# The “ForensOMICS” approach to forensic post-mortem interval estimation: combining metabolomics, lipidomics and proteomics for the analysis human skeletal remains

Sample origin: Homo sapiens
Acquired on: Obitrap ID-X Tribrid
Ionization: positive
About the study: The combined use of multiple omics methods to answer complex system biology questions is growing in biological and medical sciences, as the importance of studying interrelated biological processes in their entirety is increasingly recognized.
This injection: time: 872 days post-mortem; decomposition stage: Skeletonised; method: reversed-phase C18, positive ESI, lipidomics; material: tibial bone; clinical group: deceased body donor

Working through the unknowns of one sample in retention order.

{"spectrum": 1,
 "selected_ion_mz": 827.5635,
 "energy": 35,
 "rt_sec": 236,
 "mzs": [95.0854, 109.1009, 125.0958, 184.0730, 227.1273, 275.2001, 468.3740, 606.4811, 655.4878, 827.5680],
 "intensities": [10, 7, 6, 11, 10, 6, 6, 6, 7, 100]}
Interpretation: By mass alone: 125.0958 C8H13O+, 109.1009 C8H13+, 95.0854 C7H11+.

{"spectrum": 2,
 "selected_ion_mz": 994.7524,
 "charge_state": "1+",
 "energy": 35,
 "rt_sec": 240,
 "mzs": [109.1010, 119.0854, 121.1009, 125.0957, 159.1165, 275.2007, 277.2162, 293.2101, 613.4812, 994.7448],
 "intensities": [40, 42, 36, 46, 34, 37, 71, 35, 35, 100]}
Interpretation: By mass alone: 125.0957 C8H13O+, 119.0854 C9H11+, 109.1010 C8H13+.

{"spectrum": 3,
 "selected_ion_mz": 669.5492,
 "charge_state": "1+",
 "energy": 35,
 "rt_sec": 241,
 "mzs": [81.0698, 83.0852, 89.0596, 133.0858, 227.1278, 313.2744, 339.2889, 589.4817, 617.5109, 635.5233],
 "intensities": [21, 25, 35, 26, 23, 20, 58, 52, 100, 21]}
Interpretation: Ion formula probably C39H74NO7+. What was isolated is the M+1 isotope of that ion.

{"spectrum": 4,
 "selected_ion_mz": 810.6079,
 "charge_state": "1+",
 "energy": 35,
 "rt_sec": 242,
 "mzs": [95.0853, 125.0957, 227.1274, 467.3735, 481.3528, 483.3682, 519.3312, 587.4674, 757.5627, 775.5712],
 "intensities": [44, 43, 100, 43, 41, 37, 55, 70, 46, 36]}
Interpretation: Precursor loses H2O + NH3 to 775.5712. By mass alone: 125.0957 C8H13O+, 95.0853 C7H11+.

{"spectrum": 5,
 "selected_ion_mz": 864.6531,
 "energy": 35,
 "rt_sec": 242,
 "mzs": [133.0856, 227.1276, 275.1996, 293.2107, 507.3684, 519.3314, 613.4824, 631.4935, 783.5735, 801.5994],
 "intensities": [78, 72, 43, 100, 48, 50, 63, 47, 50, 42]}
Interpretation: Not annotated.

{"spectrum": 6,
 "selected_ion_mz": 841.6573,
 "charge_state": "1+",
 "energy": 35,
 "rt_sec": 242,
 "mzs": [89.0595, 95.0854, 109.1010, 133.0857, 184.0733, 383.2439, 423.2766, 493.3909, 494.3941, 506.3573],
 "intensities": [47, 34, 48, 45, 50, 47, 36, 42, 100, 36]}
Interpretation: By mass alone: 109.1010 C8H13+, 95.0854 C7H11+, 89.0595 C4H9O2+. Often a marker: 89.0595 (polyethylene glycol unit); isomers are possible.

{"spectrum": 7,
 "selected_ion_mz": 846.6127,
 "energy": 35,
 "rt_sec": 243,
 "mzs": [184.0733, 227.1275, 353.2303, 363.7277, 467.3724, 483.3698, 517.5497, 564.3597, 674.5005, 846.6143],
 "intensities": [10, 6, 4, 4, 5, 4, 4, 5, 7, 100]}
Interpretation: Unassigned.

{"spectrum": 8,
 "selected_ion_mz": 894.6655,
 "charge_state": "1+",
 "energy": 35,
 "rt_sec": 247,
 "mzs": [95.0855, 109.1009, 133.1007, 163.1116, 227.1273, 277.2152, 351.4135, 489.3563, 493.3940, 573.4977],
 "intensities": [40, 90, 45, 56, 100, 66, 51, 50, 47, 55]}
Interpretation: By mass alone: 163.1116 C11H15O+, 109.1009 C8H13+, 95.0855 C7H11+.

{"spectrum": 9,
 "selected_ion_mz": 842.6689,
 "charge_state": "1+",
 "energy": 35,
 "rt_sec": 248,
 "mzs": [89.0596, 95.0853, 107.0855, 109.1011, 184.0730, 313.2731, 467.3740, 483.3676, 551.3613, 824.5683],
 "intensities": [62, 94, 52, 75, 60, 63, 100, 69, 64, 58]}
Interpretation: By mass alone: 109.1011 C8H13+, 95.0853 C7H11+, 89.0596 C4H9O2+. Often a marker: 89.0596 (polyethylene glycol unit); isomers are possible. The spectrum may be mixed.

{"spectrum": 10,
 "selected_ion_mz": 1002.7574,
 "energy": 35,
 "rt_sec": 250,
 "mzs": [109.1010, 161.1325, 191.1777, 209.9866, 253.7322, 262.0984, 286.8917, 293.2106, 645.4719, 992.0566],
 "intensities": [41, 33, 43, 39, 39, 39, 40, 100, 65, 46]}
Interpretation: By mass alone: 161.1325 C12H17+, 109.1010 C8H13+.

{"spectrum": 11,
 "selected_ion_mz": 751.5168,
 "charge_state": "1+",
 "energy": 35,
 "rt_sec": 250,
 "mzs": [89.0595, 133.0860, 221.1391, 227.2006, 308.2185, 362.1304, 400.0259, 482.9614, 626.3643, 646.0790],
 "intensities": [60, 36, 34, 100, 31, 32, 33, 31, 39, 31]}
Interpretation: By mass alone: 89.0595 C4H9O2+. Often a marker: 89.0595 (polyethylene glycol unit); isomers are possible.

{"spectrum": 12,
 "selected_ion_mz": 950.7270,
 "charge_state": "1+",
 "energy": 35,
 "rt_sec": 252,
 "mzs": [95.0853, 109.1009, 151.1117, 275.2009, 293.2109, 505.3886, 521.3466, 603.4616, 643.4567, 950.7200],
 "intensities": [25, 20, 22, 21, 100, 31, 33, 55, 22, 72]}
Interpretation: By mass alone: 151.1117 C10H15O+, 109.1009 C8H13+, 95.0853 C7H11+.

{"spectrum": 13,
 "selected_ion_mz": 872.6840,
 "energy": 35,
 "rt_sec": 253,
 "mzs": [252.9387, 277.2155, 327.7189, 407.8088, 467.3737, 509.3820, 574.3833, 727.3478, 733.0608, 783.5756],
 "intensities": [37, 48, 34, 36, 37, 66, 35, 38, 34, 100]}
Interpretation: Unassigned.

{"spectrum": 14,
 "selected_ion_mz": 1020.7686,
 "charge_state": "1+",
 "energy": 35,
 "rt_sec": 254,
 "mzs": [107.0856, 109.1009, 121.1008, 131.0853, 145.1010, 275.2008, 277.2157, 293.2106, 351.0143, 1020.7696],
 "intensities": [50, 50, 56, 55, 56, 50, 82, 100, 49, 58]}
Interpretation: By mass alone: 145.1010 C11H13+, 131.0853 C10H11+, 107.0856 C8H11+.

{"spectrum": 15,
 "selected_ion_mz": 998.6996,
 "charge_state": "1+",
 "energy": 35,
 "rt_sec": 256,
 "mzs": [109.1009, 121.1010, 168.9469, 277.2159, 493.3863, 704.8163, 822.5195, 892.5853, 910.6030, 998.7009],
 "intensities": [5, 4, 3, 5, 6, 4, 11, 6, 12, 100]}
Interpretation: By mass alone: 109.1009 C8H13+.

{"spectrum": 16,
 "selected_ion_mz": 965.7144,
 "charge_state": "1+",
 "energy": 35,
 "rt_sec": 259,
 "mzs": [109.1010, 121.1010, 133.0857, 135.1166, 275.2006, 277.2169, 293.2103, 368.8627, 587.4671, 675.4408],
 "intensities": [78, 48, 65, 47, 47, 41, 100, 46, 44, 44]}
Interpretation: By mass alone: 109.1010 C8H13+.

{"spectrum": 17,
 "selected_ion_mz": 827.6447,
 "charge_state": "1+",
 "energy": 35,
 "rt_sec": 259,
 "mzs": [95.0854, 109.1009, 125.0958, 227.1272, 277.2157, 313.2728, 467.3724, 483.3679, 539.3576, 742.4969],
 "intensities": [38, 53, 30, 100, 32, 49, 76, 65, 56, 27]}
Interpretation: By mass alone: 125.0958 C8H13O+, 109.1009 C8H13+, 95.0854 C7H11+.

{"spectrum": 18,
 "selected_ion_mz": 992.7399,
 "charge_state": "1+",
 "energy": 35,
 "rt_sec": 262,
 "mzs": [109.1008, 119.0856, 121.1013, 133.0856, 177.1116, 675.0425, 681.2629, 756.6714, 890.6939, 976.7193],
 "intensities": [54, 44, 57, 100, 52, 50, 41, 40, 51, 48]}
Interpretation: Ion formula probably C57H102NO12+. This scan alone may not settle the call.

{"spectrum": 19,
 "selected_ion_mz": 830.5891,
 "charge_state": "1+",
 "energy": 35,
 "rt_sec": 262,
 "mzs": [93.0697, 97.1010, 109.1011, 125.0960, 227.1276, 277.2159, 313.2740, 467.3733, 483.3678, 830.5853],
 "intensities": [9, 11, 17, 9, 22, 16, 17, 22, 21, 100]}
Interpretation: Fragment formulas: 483.3678 C28H51O6+, 467.3733 C28H51O5+, 313.2740 C19H37O3+, 277.2159 C18H29O2+, 227.1276 C12H19O4+, 109.1011 C8H13+. Ion formula probably C45H85NO10P+.

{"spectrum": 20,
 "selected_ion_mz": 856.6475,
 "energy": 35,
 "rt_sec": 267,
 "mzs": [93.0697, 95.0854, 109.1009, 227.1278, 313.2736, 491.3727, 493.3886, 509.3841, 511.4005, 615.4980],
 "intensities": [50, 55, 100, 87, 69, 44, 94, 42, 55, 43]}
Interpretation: By mass alone: 109.1009 C8H13+, 95.0854 C7H11+, 93.0697 C7H9+.

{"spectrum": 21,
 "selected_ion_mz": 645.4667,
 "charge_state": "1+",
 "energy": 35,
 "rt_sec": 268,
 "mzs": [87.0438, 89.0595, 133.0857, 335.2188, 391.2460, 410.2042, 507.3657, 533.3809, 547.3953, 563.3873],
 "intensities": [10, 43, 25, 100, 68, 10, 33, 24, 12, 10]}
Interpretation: Ion C37H66NaO7+, likely [M+Na]+ of C37H66O7; structure open. Another ion of the same compound would help confirm this.

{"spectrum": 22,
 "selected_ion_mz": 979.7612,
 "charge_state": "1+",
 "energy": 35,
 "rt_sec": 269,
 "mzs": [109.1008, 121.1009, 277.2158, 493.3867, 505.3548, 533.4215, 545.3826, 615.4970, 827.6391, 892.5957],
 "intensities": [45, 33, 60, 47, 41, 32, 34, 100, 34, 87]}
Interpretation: By mass alone: 109.1008 C8H13+. The spectrum may be mixed.

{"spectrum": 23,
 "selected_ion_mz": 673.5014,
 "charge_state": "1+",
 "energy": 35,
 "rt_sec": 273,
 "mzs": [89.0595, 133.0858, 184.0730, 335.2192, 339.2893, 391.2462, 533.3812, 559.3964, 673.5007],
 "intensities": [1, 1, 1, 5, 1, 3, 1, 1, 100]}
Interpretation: Ion formula probably C39H70NaO7+.

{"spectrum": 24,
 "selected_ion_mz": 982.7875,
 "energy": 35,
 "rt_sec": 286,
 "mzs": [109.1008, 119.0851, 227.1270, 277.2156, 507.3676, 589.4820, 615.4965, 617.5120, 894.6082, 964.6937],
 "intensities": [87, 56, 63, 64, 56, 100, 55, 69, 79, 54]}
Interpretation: By mass alone: 119.0851 C9H11+, 109.1008 C8H13+.

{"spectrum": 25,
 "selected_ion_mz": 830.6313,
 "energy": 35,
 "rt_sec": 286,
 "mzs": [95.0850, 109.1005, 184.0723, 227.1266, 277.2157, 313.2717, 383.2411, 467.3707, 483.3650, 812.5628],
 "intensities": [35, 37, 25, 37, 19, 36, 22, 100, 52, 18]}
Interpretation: By mass alone: 109.1005 C8H13+, 95.0850 C7H11+. The spectrum may be mixed.

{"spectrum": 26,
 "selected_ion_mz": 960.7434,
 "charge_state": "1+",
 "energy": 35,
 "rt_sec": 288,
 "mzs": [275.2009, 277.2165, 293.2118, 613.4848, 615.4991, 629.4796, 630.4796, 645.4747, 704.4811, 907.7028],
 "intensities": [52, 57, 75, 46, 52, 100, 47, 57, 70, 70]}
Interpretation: No confident match or formula.

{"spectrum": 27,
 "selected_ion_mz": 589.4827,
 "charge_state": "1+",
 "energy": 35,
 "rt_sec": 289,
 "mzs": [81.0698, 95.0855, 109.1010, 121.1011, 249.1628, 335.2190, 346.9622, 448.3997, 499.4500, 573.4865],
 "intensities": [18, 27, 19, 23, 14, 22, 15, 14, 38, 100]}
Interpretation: Ion formula C37H65O5+; adduct and structure open. This scan alone may not settle the call.

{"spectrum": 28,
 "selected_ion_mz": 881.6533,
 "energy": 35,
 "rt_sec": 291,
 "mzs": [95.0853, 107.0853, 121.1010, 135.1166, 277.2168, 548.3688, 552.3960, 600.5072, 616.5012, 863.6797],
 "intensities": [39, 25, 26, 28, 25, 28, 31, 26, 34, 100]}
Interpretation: By mass alone: 107.0853 C8H11+, 95.0853 C7H11+. The spectrum may be mixed.

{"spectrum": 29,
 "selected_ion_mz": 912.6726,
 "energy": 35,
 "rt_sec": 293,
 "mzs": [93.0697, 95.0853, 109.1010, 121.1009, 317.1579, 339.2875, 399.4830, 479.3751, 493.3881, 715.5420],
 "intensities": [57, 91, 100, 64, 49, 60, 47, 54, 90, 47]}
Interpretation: By mass alone: 109.1010 C8H13+, 95.0853 C7H11+, 93.0697 C7H9+.

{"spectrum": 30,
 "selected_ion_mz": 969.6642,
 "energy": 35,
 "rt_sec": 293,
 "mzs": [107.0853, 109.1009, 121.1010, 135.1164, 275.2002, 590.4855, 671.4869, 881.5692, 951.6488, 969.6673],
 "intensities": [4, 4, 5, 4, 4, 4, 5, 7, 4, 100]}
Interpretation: By mass alone: 109.1009 C8H13+, 107.0853 C8H11+. The spectrum may be mixed.
